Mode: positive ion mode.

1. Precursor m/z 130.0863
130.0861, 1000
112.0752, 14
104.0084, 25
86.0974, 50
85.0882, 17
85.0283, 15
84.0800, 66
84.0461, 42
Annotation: Likely formula C6H11NO2 ([M+H]+, ion C6H12NO2+). (p = 0.87). It comes off at 0.3 min.
Structure candidates for C6H11NO2 [M+H]+, most likely first: 2-iminohexanoic acid, CCCCC(=N)C(=O)O 8% | 2-imino-3-methylpentanoic acid, CCC(C)C(=N)C(=O)O 7% | something else 85%
Annotated peaks: m/z 130.0861 C6H12NO2+ (precursor) | m/z 112.0752 C6H10NO+ (loss of H2O) | m/z 86.0974 C5H12N+ (loss of CO2) | m/z 85.0283 C4H5O2+ (loss of C2H7N) | m/z 84.0800 C5H10N+ (loss of CH2O2)

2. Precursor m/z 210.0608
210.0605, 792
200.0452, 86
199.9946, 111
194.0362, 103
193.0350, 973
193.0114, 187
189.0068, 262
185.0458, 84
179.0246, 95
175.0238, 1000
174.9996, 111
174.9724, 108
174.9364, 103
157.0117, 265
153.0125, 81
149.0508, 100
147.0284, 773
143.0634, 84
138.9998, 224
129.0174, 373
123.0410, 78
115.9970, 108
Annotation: Ion formula C6H12NO7+; adduct and structure open. A better scan would help confirm this. (p = 0.96). It comes off at 0.4 min.
Annotated peaks: m/z 210.0605 C6H12NO7+ (precursor) | m/z 193.0350 C6H9O7+ (loss of NH3) | m/z 175.0238 C6H7O6+ (loss of H2O + NH3) | m/z 147.0284 C5H7O5+ (loss of CH5NO2) | m/z 129.0174 C5H5O4+ (loss of CH7NO3) | m/z 115.9970 C3H2NO4+ (loss of C3H10O3)

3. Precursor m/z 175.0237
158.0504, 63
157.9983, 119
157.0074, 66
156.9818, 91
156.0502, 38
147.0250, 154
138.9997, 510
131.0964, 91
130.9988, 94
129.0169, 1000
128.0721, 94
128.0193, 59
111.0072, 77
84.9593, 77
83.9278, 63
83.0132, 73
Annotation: Ion formula C6H7O6+; adduct and structure open. A better scan would help confirm this. (p = 0.97). It comes off at 0.4 min.
Structure candidates, most likely first: Citric acid, O=C(O)CC(O)(CC(=O)O)C(=O)O as [M+H-H2O]+ 27% | 2-(3-oxooxiran-2-yl)butanedioic acid, O=C(O)CC(C(=O)O)C1OC1=O as [M+H]+ 3% | something else 70%
Annotated peaks: m/z 130.9988 C4H3O5+ (loss of C2H4O) | m/z 129.0169 C5H5O4+ (loss of CH2O2) | m/z 111.0072 C5H3O3+ (loss of CH2O2 + H2O) | m/z 83.0132 C4H3O2+ (loss of C2H4O4)

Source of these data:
Organism or sample type: Citrus sinensis
Instrument: maXis 4G
Preparation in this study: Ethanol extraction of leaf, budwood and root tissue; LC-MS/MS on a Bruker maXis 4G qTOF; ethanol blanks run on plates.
Disease rating: 3
Extract: ethanol
Setting: orchard grove
Health: Sick
Strain: Hamlin scion
Material: Roots
Genotype: rootstock Swingle
Project: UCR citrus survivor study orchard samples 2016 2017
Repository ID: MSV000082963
